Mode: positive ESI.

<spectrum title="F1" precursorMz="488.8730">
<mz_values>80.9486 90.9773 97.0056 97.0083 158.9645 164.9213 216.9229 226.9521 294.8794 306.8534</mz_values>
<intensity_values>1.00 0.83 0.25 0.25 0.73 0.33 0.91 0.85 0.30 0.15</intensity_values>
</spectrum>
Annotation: Likely inorganic or metal-containing ion. RT 41 s. Collision energy 27.5.

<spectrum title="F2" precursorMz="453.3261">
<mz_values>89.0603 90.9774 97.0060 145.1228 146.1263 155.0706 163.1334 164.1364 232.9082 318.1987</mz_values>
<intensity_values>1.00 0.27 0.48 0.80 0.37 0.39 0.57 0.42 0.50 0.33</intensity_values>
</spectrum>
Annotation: Composition C22H46NO8+; not identified further. What was isolated is the M+1 isotope of that ion. RT 42 s. Collision energy 27.5.

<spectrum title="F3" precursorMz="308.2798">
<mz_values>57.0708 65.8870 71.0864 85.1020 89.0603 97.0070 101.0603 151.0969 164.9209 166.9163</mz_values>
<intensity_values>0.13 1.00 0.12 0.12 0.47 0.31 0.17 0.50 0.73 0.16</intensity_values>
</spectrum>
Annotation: Best ion formula, uncertain: C16H38NO4+. This scan alone may not settle the call. Some main peaks are unassigned, so the spectrum may be mixed. RT 42 s. Collision energy 27.5.

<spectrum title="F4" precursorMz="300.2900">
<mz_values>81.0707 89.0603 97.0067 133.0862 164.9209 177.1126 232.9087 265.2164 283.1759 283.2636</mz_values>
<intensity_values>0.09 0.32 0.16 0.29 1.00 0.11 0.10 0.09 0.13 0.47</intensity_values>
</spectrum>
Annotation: Best ion formula, uncertain: C18H38NO2+. Some main peaks are unassigned, so the spectrum may be mixed. The spectrum may be mixed. RT 42 s. Collision energy 27.5.

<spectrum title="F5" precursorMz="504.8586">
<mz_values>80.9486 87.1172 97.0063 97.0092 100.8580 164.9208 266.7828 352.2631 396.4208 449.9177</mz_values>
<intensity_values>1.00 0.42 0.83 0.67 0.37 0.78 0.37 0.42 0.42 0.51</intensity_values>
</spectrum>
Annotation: Likely inorganic or metal-containing ion. This scan alone may not settle the call. RT 42 s. Collision energy 27.5.

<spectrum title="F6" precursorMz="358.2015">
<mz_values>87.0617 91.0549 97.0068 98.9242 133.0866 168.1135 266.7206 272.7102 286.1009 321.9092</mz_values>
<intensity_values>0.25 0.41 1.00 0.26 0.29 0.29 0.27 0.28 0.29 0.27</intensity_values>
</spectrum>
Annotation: Best ion formula, uncertain: C21H28NO4+. This scan alone may not settle the call. Some main peaks are unassigned, so the spectrum may be mixed. RT 43 s. Collision energy 27.5.

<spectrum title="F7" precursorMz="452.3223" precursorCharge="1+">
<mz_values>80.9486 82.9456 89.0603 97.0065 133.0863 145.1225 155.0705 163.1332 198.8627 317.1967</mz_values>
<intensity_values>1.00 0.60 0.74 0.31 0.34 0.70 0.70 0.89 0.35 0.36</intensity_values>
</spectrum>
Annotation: Composition C22H46NO8+; not identified further. This scan alone may not settle the call. Some main peaks are unassigned, so the spectrum may be mixed. RT 44 s. Collision energy 27.5.

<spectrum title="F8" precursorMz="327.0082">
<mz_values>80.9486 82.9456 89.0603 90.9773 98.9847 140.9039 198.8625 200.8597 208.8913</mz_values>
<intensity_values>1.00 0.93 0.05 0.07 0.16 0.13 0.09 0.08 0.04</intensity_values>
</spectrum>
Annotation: Likely inorganic or metal-containing ion. The spectrum may be mixed. RT 44 s. Collision energy 27.5.

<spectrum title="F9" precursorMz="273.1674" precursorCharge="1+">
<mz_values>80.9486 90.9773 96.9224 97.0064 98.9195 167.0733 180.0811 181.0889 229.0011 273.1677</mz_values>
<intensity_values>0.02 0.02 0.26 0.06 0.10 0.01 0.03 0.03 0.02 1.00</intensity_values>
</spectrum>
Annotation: Composition C12H26NaO5+; not identified further. This ion alone may not settle the call. RT 45 s. Collision energy 27.5.

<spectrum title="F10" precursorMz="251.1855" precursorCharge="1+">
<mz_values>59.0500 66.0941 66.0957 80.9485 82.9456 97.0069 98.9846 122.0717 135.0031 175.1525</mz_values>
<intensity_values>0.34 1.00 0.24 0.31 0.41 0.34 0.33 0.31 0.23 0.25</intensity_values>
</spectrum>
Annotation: Composition C12H27O5+; not identified further. This scan alone may not settle the call. RT 46 s. Collision energy 27.5.

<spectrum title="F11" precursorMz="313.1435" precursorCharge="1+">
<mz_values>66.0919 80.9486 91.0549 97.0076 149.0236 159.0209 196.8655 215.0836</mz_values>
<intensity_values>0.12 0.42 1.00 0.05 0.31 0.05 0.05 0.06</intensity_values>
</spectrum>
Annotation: [M+H]+ of C19H20O4; a weak lead is Benzyl butyl phthalate, CCCCOC(=O)c1ccccc1C(=O)OCc1ccccc1 or something close to it. Class: Benzene and substituted derivatives. This scan alone may not settle the call. The spectrum may be mixed. RT 60 s. Collision energy 27.5.
Structure candidates for C19H20O4 [M+H]+, most likely first: Benzyl butyl phthalate, CCCCOC(=O)c1ccccc1C(=O)OCc1ccccc1, p=35% | not listed, p=65%
Peak assignments: 149.0236 = C8H5O3+ (C11H16O lost) | 91.0549 = C7H7+

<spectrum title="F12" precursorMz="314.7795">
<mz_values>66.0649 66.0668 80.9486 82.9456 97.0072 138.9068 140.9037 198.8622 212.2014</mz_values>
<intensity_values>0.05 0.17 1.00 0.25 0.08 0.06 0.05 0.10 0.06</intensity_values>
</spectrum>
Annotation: Likely inorganic or metal-containing ion. The spectrum may be mixed. RT 61 s. Collision energy 27.5.

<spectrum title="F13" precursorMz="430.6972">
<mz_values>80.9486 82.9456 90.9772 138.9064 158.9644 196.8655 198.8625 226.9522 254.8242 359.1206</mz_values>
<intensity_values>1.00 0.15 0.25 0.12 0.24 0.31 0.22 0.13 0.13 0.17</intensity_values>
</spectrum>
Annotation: Likely inorganic or metal-containing ion. RT 61 s. Collision energy 27.5.

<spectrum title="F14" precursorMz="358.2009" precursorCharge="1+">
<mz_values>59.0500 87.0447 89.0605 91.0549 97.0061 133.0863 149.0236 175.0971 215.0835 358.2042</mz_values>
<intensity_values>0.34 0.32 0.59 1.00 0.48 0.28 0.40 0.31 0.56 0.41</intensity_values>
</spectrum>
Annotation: Best ion formula, uncertain: C21H28NO4+. This scan alone may not settle the call. RT 62 s. Collision energy 27.5.
Peak assignments: 358.2042 = precursor | 175.0971 = C8H15O4+ (C13H13N lost) | 149.0236 = C8H5O3+ | 91.0549 = C7H7+ | 87.0447 = C4H7O2+ | 59.0500 = C3H7O+

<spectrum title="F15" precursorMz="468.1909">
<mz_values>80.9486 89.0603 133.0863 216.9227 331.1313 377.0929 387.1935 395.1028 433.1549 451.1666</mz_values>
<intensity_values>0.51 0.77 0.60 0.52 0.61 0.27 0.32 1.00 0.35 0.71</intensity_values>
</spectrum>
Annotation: Losses from the precursor: H2O + NH3 to 433.1549. Low-mass fragments fit 133.0863 C6H13O3+, 89.0603 C4H9O2+. No confident formula. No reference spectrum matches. RT 65 s. Collision energy 27.5.

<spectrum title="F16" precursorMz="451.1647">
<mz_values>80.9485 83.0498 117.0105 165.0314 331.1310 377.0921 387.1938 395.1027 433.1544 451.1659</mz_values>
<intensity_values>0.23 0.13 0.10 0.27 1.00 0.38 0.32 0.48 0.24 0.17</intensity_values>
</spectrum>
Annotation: Losses from the precursor: H2O to 433.1544, C4H8 to 395.1027. Low-mass fragments fit 83.0498 C5H7O+. No confident formula. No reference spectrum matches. RT 65 s. Collision energy 27.5.

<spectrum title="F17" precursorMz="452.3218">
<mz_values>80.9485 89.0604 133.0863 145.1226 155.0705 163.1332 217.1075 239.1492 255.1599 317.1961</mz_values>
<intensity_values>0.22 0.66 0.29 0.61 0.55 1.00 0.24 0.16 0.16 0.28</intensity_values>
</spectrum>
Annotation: [M+NH4]+ of C22H42O8; best candidate, uncertain: Bis[2-(2-butoxyethoxy)ethyl] hexandioate, CCCCOCCOCCOC(=O)CCCCC(=O)OCCOCCOCCCC. RT 69 s. Collision energy 27.5.
Structure candidates for C22H42O8 [M+NH4]+, most likely first: Bis[2-(2-butoxyethoxy)ethyl] hexandioate, CCCCOCCOCCOC(=O)CCCCC(=O)OCCOCCOCCCC, p=70% | not listed, p=30%
Peak assignments: 239.1492 = C10H23O6+ | 217.1075 = C10H17O5+ | 163.1332 = C8H19O3+ | 155.0705 = C8H11O3+ | 145.1226 = C8H17O2+ | 133.0863 = C6H13O3+ | 89.0604 = C4H9O2+

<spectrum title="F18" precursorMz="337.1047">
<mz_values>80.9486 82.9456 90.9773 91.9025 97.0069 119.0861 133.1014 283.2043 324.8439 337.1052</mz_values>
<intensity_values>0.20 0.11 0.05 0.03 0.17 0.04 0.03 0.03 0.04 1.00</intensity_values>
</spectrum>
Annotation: Low-mass fragments fit 133.1014 C10H13+, 119.0861 C9H11+. No confident formula. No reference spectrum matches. RT 69 s. Collision energy 27.5.

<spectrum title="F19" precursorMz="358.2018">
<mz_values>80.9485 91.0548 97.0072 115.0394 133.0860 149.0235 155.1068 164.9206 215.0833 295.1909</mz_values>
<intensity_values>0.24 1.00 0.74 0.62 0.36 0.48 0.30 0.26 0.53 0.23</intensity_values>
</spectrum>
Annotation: Best ion formula, uncertain: C21H28NO4+. RT 70 s. Collision energy 27.5.
Peak assignments: 155.1068 = C9H15O2+ | 149.0235 = C8H5O3+ | 115.0394 = C5H7O3+ | 91.0548 = C7H7+

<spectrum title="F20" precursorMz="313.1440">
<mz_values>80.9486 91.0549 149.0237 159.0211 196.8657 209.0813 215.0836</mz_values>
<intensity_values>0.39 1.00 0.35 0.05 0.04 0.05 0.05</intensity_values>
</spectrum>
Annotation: Likely Benzyl butyl phthalate, CCCCOC(=O)c1ccccc1C(=O)OCc1ccccc1 or a close isomer (C19H20O4, [M+H]+). Class: Benzene and substituted derivatives. RT 70 s. Collision energy 27.5.
Structure candidates for C19H20O4 [M+H]+, most likely first: Benzyl butyl phthalate, CCCCOC(=O)c1ccccc1C(=O)OCc1ccccc1, p=80% | not listed, p=20%
Peak assignments: 209.0813 = C11H13O4+ (C8H8 lost) | 149.0237 = C8H5O3+ (C11H16O lost) | 91.0549 = C7H7+

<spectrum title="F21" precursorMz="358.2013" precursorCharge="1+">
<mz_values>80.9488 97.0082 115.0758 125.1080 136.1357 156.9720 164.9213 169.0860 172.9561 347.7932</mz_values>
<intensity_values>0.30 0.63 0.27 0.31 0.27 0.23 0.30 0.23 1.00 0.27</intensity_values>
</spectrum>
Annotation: Best ion formula, uncertain: C21H28NO4+. This scan alone may not settle the call. Some main peaks are unassigned, so the spectrum may be mixed. RT 71 s. Collision energy 27.5.

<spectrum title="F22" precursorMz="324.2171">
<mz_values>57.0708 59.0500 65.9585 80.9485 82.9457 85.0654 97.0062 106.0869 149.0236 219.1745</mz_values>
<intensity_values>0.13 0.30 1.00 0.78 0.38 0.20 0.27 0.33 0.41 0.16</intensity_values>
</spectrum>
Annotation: Best ion formula, uncertain: C18H30NO4+. This scan alone may not settle the call. Some main peaks are unassigned, so the spectrum may be mixed. RT 72 s. Collision energy 27.5.

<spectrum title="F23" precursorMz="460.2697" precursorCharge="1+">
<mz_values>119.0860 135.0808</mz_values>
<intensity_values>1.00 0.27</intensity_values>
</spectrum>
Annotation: Ranked ion formulas (unconfirmed): C26H38NO6+, score 0.90. If C26H38NO6+: fragment formulas: 135.0808 C9H11O+, 119.0860 C9H11+. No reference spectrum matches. RT 73 s. Collision energy 27.5.

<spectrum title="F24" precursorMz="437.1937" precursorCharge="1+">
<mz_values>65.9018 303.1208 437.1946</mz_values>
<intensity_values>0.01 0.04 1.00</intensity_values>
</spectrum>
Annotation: Best ion formula, uncertain: C24H30NaO6+. This scan alone may not settle the call. RT 73 s. Collision energy 27.5.
Peak assignments: 437.1946 = precursor | 303.1208 = C15H20NaO5+ (C9H10O lost)

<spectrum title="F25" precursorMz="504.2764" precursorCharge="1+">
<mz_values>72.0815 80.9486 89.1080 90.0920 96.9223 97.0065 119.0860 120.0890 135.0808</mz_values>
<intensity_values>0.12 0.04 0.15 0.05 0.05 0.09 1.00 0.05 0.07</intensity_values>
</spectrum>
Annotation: Low-mass fragments fit 135.0808 C9H11O+, 119.0860 C9H11+, 90.0920 C4H12NO+, 89.1080 C4H13N2+. No confident formula. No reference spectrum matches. RT 75 s. Collision energy 27.5.

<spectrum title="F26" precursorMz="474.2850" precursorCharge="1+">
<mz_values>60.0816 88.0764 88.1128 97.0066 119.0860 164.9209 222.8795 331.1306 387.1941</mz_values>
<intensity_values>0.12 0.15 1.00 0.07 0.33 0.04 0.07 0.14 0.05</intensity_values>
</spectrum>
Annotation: Low-mass fragments fit 119.0860 C9H11+, 88.1128 C5H14N+, 88.0764 C4H10NO+. No confident formula. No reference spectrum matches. The spectrum may be mixed. RT 76 s. Collision energy 27.5.

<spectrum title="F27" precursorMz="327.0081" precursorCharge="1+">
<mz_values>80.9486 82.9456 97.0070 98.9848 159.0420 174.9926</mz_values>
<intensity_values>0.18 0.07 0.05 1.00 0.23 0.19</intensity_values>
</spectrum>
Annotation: Best ion formula, uncertain: C9H19Cl3O4P+. RT 77 s. Collision energy 27.5.

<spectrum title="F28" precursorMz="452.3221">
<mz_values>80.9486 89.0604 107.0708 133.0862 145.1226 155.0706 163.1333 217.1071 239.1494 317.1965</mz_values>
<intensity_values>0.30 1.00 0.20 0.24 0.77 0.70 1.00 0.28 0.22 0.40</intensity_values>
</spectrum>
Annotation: Likely Bis[2-(2-butoxyethoxy)ethyl] hexandioate, CCCCOCCOCCOC(=O)CCCCC(=O)OCCOCCOCCCC (C22H42O8, [M+NH4]+). RT 78 s. Collision energy 27.5.
Structure candidates for C22H42O8 [M+NH4]+, most likely first: Bis[2-(2-butoxyethoxy)ethyl] hexandioate, CCCCOCCOCCOC(=O)CCCCC(=O)OCCOCCOCCCC, p=71% | not listed, p=29%
Peak assignments: 239.1494 = C10H23O6+ | 217.1071 = C10H17O5+ | 163.1333 = C8H19O3+ (piece *OCCOCCOCCCC) | 155.0706 = C8H11O3+ | 145.1226 = C8H17O2+ (piece *CCOCCOCCCC) | 133.0862 = C6H13O3+ | 107.0708 = C4H11O3+ | 89.0604 = C4H9O2+

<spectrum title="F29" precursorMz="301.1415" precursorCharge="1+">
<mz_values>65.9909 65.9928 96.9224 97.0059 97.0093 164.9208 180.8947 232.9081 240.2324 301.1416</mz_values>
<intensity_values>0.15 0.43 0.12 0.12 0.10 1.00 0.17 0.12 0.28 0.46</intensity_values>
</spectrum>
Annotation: Best ion formula, uncertain: C16H22NaO4+. This scan alone may not settle the call. Some main peaks are unassigned, so the spectrum may be mixed. RT 80 s. Collision energy 27.5.

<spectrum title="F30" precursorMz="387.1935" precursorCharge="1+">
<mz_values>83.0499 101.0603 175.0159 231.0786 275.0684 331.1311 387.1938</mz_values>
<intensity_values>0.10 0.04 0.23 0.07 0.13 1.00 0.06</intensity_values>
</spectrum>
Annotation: Best ion formula, uncertain: C21H27N2O5+. RT 81 s. Collision energy 27.5.

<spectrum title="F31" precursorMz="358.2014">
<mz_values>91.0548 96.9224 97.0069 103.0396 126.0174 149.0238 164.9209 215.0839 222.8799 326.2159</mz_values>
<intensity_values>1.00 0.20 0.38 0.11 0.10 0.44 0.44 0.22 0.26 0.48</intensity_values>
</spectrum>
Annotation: Best ion formula, uncertain: C21H28NO4+. This scan alone may not settle the call. Some main peaks are unassigned, so the spectrum may be mixed. RT 81 s. Collision energy 27.5.

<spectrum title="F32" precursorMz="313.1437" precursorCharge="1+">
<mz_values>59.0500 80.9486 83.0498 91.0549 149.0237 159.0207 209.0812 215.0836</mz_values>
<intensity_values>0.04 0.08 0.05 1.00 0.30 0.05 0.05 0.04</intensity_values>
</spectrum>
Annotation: Likely Benzyl butyl phthalate, CCCCOC(=O)c1ccccc1C(=O)OCc1ccccc1 or a close isomer (C19H20O4, [M+H]+). Class: Benzene and substituted derivatives. RT 81 s. Collision energy 27.5.
Structure candidates for C19H20O4 [M+H]+, most likely first: Benzyl butyl phthalate, CCCCOC(=O)c1ccccc1C(=O)OCc1ccccc1, p=82% | not listed, p=18%
Peak assignments: 209.0812 = C11H13O4+ (C8H8 lost) | 149.0237 = C8H5O3+ (C11H16O lost) | 91.0549 = C7H7+ | 83.0498 = C5H7O+ | 59.0500 = C3H7O+

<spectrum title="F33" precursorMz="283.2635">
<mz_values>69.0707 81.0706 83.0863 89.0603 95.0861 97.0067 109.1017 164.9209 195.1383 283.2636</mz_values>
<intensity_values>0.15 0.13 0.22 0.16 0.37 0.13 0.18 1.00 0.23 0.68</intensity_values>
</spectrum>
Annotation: Ion C18H35O2+, likely [M+H]+ of C18H34O2; structure open. The spectrum may be mixed. RT 82 s. Collision energy 27.5.
Peak assignments: 283.2636 = precursor | 109.1017 = C8H13+ (C10H22O2 lost) | 95.0861 = C7H11+ (C11H24O2 lost) | 83.0863 = C6H11+ | 81.0706 = C6H9+ | 69.0707 = C5H9+

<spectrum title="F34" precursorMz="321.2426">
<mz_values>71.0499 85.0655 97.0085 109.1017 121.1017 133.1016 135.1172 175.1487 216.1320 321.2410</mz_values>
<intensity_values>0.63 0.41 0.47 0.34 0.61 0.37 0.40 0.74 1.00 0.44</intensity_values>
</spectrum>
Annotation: Composition C20H33O3+; not identified further. RT 83 s. Collision energy 27.5.
Peak assignments: 321.2410 = precursor | 175.1487 = C13H19+ (C7H14O3 lost) | 135.1172 = C10H15+ (C10H18O3 lost) | 133.1016 = C10H13+ (C10H20O3 lost) | 121.1017 = C9H13+ | 109.1017 = C8H13+ | 85.0655 = C5H9O+ | 71.0499 = C4H7O+

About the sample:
Species: Homo sapiens
Instrument: Thermo Q Exactive Orbitrap
Extract: ACN phase
Method: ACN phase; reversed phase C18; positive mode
Strain: TERT-hWA
Time: day 0
Material: Adipocyte spheroids
Treatment: adipogenic differentiation cocktail
Title: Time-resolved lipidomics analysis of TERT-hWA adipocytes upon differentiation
